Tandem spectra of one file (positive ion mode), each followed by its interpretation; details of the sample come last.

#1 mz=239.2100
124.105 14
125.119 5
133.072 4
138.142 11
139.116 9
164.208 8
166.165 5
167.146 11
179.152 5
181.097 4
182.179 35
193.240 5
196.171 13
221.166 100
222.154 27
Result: Composition C14H27N2O+; not identified further. This scan alone may not settle the call. Much of the strong signal is not assigned to this ion. RT = 15.7 min

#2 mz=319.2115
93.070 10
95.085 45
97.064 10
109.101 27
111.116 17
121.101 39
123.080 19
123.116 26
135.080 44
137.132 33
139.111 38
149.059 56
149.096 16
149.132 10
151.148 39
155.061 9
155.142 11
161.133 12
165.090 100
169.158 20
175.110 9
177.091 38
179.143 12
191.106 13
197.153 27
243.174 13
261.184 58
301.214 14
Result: Small ions: 151.148 C11H19+, 137.132 C10H17+, 123.116 C9H15+, 109.101 C8H13+, 95.085 C7H11+. Formula candidates: C17H27N4O2+, score 0.26. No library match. RT = 16.0 min

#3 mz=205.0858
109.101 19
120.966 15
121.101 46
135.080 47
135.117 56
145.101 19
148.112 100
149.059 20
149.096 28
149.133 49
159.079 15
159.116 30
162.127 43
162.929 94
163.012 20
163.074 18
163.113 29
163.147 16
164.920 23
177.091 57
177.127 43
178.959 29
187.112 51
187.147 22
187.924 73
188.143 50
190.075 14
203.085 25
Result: Precursor loses CO to 177.091, C2H2O to 163.074. Best ion formula, uncertain: C12H13O3+. The call may need more than this one scan. RT = 14.9 min

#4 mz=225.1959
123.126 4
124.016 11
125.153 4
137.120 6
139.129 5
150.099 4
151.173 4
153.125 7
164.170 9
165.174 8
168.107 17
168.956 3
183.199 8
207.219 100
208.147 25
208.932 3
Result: Composition C13H25N2O+; not identified further. This scan alone may not settle the call. Much of the strong signal is not assigned to this ion. RT = 18.5 min

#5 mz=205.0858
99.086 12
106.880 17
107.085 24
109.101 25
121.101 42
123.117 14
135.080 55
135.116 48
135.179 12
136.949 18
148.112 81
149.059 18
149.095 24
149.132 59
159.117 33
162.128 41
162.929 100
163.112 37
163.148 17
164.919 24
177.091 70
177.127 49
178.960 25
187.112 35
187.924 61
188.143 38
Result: Precursor loses CO to 177.091. Composition C12H13O3+; not identified further. This scan alone may not settle the call. RT = 17.9 min

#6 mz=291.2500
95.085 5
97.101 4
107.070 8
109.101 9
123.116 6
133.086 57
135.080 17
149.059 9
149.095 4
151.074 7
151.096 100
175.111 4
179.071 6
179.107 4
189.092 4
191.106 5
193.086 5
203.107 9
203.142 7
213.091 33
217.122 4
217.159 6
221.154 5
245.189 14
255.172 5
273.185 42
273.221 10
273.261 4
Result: Formula: undetermined. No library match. RT = 16.1 min

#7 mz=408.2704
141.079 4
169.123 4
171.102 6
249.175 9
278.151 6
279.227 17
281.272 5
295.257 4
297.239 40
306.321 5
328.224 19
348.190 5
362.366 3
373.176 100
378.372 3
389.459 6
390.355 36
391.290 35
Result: Precursor loses C5H7NO3 to 279.227. Small ions: 171.102 C9H15O3+. Formula: undetermined. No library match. RT = 17.1 min

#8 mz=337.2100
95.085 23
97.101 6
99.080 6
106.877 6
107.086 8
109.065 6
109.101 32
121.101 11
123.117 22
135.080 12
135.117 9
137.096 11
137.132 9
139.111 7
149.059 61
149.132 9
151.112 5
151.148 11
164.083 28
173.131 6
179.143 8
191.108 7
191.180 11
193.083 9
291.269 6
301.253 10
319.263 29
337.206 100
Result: Small ions: 137.096 C9H13O+, 123.117 C9H15+, 121.101 C9H13+, 109.101 C8H13+, 95.085 C7H11+. Formula: undetermined. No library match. RT = 17.0 min

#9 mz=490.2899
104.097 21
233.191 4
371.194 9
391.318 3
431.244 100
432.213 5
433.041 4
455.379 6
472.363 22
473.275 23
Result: Best ion formula, uncertain: C22H46NNaO7P+. This ion alone may not settle the call. RT = 15.2 min

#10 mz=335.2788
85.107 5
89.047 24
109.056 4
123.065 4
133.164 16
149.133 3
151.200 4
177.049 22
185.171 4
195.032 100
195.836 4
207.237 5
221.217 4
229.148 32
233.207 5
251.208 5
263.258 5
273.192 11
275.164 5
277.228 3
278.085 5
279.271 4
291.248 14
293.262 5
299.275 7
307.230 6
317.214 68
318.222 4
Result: Composition C18H39O5+; not identified further. This scan alone may not settle the call. Much of the strong signal is not assigned to this ion. RT = 15.9 min

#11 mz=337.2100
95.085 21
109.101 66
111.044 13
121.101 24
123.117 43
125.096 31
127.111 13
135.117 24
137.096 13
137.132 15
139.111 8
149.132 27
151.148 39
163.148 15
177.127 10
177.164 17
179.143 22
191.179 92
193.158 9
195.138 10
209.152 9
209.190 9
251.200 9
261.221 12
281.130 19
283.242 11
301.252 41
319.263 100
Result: Small ions: 151.148 C11H19+, 149.132 C11H17+, 125.096 C8H13O+, 123.117 C9H15+, 109.101 C8H13+. Formula: undetermined. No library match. RT = 15.3 min

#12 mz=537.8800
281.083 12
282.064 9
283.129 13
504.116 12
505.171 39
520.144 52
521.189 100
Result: Likely inorganic or metal-containing ion. This scan alone may not settle the call. RT = 18.0 min

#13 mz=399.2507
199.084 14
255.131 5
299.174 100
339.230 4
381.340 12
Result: Composition C18H40O7P+; not identified further. This scan alone may not settle the call. Much of the strong signal is not assigned to this ion. RT = 15.7 min

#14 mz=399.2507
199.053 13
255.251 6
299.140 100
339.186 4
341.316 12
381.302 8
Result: Composition C18H40O7P+; not identified further. This scan alone may not settle the call. Much of the strong signal is not assigned to this ion. RT = 17.2 min

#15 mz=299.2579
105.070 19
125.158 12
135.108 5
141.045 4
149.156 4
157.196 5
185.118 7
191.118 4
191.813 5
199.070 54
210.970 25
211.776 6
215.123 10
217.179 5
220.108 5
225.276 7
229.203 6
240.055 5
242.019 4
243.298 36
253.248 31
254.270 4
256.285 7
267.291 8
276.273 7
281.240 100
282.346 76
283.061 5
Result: Fragments: 185.118 C10H17O3+, 105.070 C8H9+. Best ion formula, uncertain: C18H35O3+. Much of the strong signal is not assigned to this ion. RT = 15.8 min

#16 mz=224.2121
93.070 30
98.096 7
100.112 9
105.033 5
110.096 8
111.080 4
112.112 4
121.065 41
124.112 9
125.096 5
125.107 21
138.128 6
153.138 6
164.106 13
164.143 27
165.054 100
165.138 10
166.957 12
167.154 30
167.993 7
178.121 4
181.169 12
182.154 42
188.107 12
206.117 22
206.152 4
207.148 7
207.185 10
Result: Best ion formula, uncertain: C13H26N3+. The call may need more than this one scan. RT = 17.3 min

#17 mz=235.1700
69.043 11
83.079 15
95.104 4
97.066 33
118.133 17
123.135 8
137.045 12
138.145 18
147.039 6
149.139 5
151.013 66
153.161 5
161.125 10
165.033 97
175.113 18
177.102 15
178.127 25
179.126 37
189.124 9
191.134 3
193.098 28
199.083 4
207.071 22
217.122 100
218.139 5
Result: Composition C15H23O2+; not identified further. This scan alone may not settle the call. Much of the strong signal is not assigned to this ion. RT = 16.0 min

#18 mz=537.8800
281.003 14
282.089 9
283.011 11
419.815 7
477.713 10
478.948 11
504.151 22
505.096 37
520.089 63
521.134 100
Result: Likely inorganic or metal-containing ion. This scan alone may not settle the call. RT = 15.1 min

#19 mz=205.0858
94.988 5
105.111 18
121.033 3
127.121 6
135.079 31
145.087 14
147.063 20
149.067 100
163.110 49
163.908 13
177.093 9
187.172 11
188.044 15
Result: Best ion formula, uncertain: C12H13O3+. The call may need more than this one scan. Much of the strong signal is not assigned to this ion. RT = 17.0 min

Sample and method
Source: Homo sapiens
Instrument: LTQ Orbitrap Velos
Preparation in this study: MPLEx chloroform/methanol extraction; lipid (organic) phase analysed by LC-MS/MS on LTQ Orbitrap Velos, positive mode, HSS T3 column.
Extract: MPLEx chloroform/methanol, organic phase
Treatment: mock infection
Material: primary human airway epithelial cells
Time: 36 h
Method: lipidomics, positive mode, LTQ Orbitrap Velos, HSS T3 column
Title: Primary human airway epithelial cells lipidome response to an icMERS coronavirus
